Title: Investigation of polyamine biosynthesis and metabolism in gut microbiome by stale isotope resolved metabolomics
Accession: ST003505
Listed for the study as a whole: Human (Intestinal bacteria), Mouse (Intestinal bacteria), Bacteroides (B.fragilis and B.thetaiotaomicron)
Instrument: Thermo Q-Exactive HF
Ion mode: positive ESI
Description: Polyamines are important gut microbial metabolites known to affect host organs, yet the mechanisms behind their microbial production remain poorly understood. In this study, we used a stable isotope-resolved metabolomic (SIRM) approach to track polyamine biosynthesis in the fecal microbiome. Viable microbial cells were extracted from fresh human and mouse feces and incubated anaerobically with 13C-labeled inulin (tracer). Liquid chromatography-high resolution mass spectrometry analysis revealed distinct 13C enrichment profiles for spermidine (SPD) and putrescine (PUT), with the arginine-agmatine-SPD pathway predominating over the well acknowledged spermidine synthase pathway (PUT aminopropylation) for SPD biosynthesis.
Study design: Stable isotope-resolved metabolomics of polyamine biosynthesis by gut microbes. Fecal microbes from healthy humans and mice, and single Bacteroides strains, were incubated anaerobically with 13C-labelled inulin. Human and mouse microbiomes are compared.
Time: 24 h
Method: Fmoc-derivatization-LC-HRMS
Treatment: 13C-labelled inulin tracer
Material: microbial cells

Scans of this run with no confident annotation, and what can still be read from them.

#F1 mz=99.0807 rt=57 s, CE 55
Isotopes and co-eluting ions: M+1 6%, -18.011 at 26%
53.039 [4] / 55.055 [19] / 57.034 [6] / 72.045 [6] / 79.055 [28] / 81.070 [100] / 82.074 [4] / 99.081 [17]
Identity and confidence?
Likely formula C6H10O ([M+H]+, ion C6H11O+).
Annotated peaks: 53.039 = C4H5+; 55.055 = C4H7+; 57.034 = C3H5O+; 81.070 = C6H9+; 99.081 = precursor
Ranked candidates for C6H10O [M+H]+: Cyclohexanone, O=C1CCCCC1, p=0.25; 3-methylcyclopentanone, CC1CCC(=O)C1, p=0.08; 4-hexen-3-one, CC=CC(=O)CC, p=0.07; other, p=0.60

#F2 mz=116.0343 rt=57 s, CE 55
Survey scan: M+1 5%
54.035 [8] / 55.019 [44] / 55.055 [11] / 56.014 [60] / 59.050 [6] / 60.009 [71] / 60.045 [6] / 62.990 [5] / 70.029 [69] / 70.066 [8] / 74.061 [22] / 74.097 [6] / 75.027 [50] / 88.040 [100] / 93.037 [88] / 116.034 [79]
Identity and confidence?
Likely formula C4H5NO3 ([M+H]+, ion C4H6NO3+).
Annotated peaks: 54.035 = C3H4N+; 55.019 = C3H3O+; 56.014 = C2H2NO+; 60.009 = CH2NO2+; 60.045 = C2H6NO+; 70.029 = C3H4NO+; 88.040 = C3H6NO2+; 116.034 = precursor
Ranked candidates for C4H5NO3 [M+H]+: N-Hydroxysuccinimide, O=C1CCC(=O)N1O, p=0.16; 5-hydroxyiminooxolan-2-one, O=C1CCC(=NO)O1, p=0.03; other, p=0.81

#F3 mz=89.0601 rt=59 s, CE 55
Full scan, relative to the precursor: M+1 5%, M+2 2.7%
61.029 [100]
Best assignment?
Likely formula C4H8O2 ([M+H]+, ion C4H9O2+).
Annotated peaks: 61.029 = C2H5O2+
Ranked candidates for C4H8O2 [M+H]+: Ethyl acetate, CCOC(C)=O, p=0.41; 2-methoxy-3-methyloxirane, COC1OC1C, p=0.05; 2-methyloxetan-2-ol, CC1(O)CCO1, p=0.04; other, p=0.50

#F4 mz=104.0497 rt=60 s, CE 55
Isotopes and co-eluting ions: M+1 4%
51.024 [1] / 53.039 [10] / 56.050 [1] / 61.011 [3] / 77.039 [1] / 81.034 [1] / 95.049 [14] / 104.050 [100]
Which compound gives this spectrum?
Composition C7H6N+; not identified further.

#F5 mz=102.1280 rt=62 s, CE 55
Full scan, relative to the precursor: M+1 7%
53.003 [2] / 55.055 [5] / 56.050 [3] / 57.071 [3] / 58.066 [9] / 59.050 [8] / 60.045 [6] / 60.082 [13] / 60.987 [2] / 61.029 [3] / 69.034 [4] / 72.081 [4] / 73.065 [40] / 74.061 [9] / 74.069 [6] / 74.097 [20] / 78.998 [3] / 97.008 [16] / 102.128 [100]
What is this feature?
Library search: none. Formula: undetermined. Losses from the precursor: C2H4 to 74.097, C3H6 to 60.082.

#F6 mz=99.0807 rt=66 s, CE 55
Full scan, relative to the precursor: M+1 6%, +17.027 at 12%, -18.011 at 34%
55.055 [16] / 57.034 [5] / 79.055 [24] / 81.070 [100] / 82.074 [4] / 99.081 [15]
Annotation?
Likely formula C6H10O ([M+H]+, ion C6H11O+).
Annotated peaks: 55.055 = C4H7+; 57.034 = C3H5O+; 81.070 = C6H9+; 99.081 = precursor
Ranked candidates for C6H10O [M+H]+: Cyclohexanone, O=C1CCCCC1, p=0.25; 3-methylcyclopentanone, CC1CCC(=O)C1, p=0.08; 4-hexen-3-one, CC=CC(=O)CC, p=0.07; other, p=0.60

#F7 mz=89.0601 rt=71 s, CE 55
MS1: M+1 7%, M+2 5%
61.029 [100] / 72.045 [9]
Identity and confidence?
Likely formula C4H8O2 ([M+H]+, ion C4H9O2+).
Annotated peaks: 61.029 = C2H5O2+
Ranked candidates for C4H8O2 [M+H]+: Ethyl acetate, CCOC(C)=O, p=0.41; 2-methoxy-3-methyloxirane, COC1OC1C, p=0.05; 2-methyloxetan-2-ol, CC1(O)CCO1, p=0.04; other, p=0.50

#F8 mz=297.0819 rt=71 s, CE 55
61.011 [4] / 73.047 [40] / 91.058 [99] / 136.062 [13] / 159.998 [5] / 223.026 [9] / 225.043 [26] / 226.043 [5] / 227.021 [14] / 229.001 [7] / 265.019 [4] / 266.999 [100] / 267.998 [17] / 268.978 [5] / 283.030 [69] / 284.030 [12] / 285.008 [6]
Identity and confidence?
Likely siloxane background ion.

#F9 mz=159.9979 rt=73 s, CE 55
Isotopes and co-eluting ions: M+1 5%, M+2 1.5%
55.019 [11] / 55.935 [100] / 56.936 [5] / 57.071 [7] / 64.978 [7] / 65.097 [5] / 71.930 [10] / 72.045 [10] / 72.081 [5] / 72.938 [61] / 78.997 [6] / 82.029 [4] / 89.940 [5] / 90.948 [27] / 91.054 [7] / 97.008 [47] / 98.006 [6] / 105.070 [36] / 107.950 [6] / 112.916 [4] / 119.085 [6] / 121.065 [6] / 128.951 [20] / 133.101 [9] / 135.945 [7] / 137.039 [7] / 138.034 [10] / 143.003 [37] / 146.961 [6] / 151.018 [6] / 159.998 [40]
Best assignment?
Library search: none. Formula: undetermined.

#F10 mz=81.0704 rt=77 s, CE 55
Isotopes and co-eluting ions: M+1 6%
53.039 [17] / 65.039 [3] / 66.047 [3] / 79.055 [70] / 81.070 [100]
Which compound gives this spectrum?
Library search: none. Formula: undetermined. Losses from the precursor: C2H4 to 53.039. By mass alone: 79.055 C6H7+.

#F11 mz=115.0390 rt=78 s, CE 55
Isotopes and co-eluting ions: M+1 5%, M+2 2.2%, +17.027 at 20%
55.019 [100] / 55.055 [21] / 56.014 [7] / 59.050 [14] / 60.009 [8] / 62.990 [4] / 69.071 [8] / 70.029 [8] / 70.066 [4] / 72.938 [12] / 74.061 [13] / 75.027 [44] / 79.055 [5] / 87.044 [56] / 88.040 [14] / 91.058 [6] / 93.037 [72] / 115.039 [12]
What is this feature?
Ion formula probably C5H7O3+. This scan alone may not settle the call.
Annotated peaks: 55.019 = C3H3O+; 59.050 = C3H7O+; 87.044 = C4H7O2+; 115.039 = precursor
Ranked candidates for C5H8O4 [M+H-H2O]+: 4-Methoxy-4-oxobutanoic acid, COC(=O)CCC(=O)O, p=0.13; Glutaric acid, O=C(O)CCCC(=O)O, p=0.04; other, p=0.83

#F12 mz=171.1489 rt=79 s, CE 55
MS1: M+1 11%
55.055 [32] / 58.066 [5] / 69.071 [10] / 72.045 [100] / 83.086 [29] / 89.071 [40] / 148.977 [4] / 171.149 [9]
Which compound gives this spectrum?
Likely formula C9H18N2O ([M+H]+, ion C9H19N2O+).
Annotated peaks: 55.055 = C4H7+; 58.066 = C3H8N+; 69.071 = C5H9+; 72.045 = C3H6NO+; 83.086 = C6H11+; 89.071 = C3H9N2O+; 171.149 = precursor
Ranked candidates for C9H18N2O [M+H]+: 3-Cyclohexyl-1,1-dimethylurea, CN(C)C(=O)NC1CCCCC1, p=0.27; other, p=0.73

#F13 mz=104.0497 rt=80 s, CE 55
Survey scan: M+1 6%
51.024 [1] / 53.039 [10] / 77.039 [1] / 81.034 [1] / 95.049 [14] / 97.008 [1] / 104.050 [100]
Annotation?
Composition C7H6N+; not identified further.

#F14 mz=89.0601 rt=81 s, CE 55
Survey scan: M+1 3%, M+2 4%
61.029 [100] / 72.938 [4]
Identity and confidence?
Likely formula C4H8O2 ([M+H]+, ion C4H9O2+).
Annotated peaks: 61.029 = C2H5O2+
Ranked candidates for C4H8O2 [M+H]+: Ethyl acetate, CCOC(C)=O, p=0.24; 2-methyloxetan-2-ol, CC1(O)CCO1, p=0.05; 2-methoxy-3-methyloxirane, COC1OC1C, p=0.04; other, p=0.67

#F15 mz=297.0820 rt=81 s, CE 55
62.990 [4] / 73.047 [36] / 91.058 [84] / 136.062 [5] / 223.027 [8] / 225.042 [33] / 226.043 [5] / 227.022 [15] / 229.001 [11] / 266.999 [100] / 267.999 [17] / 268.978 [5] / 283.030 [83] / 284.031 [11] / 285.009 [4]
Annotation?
Likely siloxane background ion.

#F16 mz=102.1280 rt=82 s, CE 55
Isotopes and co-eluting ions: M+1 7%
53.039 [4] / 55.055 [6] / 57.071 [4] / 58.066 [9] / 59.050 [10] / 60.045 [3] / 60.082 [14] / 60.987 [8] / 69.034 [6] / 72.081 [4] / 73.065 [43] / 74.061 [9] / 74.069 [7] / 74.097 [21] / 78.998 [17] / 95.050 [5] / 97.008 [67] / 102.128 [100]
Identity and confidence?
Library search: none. Formula: undetermined. Losses from the precursor: C2H4 to 74.097, C3H6 to 60.082. By mass alone: 72.081 C4H10N+.
